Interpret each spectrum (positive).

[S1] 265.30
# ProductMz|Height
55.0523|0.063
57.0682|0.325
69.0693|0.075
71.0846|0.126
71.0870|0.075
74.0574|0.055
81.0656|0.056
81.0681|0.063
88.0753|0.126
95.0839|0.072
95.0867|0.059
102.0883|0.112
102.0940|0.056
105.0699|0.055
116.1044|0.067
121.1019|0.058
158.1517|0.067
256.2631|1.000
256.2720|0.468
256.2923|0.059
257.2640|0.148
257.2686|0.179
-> Formula: undetermined. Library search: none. RT = 1524 s

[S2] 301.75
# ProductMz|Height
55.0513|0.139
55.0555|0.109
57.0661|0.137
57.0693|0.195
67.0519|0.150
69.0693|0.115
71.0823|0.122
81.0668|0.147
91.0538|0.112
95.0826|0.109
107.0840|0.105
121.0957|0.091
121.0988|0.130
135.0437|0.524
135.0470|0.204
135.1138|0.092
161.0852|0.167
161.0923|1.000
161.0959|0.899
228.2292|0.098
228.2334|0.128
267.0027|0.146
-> Formula: undetermined. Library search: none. RT = 1524 s

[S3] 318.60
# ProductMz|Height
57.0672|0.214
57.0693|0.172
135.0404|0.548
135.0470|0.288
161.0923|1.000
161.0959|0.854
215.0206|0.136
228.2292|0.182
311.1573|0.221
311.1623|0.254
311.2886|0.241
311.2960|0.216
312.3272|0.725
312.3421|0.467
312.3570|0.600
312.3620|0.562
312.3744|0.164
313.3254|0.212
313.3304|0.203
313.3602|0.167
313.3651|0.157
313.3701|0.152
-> Formula: undetermined. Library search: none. RT = 1524 s

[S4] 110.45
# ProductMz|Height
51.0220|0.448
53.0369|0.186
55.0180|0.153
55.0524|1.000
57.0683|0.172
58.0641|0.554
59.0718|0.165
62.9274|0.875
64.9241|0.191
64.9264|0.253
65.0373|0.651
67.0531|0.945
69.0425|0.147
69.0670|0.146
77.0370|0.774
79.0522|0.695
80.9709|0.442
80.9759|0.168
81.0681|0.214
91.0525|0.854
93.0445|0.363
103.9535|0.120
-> Formula: undetermined. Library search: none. RT = 1524 s

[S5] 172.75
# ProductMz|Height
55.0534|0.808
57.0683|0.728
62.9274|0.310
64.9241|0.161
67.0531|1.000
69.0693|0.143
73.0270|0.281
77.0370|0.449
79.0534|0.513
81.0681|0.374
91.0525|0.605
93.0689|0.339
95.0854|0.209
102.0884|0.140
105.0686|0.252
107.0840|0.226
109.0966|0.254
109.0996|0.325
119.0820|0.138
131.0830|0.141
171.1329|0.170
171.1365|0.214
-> Formula: undetermined. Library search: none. RT = 1524 s

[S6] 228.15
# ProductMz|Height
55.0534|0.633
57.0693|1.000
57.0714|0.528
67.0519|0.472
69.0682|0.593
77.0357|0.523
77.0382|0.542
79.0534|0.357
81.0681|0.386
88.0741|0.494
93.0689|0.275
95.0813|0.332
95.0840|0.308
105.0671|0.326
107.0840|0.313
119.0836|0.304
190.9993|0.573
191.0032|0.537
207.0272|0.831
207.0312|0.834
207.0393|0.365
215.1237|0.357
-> Fragments with one fitting formula: 77.0382 C6H5+. Formula: undetermined. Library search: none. RT = 1524 s

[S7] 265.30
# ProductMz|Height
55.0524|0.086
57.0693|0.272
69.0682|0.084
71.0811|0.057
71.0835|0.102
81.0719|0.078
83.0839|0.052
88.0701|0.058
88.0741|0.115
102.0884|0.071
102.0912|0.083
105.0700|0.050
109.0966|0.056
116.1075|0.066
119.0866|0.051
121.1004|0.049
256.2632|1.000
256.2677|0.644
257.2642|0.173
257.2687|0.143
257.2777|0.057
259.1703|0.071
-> Formula: undetermined. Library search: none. RT = 1524 s

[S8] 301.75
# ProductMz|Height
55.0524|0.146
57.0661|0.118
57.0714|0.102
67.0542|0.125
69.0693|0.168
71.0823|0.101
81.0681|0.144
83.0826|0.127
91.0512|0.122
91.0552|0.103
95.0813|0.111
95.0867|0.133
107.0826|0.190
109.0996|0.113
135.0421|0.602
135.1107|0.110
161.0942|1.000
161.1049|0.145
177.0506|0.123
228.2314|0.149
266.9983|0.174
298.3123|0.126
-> Fragments with one fitting formula: 67.0542 C5H7+. Formula: undetermined. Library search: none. RT = 1525 s

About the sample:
Species named by the depositors: Water
Sample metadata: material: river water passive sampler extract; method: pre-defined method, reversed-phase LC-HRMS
